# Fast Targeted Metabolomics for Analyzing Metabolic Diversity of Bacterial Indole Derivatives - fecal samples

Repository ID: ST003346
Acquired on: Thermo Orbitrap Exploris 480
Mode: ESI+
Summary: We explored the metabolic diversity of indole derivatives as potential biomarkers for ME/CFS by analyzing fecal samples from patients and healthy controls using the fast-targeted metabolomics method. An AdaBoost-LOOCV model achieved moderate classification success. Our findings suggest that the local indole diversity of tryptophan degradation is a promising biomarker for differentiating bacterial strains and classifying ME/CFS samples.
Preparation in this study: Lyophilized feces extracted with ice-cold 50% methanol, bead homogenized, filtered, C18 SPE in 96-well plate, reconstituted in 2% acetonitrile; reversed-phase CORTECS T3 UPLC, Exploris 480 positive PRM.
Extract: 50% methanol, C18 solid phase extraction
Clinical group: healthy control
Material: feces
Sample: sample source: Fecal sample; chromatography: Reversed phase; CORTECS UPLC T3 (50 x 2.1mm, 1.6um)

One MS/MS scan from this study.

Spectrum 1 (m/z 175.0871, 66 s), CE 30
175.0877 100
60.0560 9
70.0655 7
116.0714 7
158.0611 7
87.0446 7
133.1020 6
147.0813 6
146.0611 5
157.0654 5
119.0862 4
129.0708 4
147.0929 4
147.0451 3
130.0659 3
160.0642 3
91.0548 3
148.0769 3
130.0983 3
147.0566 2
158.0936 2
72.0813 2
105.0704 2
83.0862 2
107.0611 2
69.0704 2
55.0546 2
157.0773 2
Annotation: Neutral losses: NH3 to 158.0611, HCN to 148.0769, CO to 147.0929, CH3NO to 130.0659. Assigned ions: 158.0611 C10H8NO+, 146.0611 C9H8NO+, 70.0655 C4H8N+. Ion formula probably C10H11N2O+.
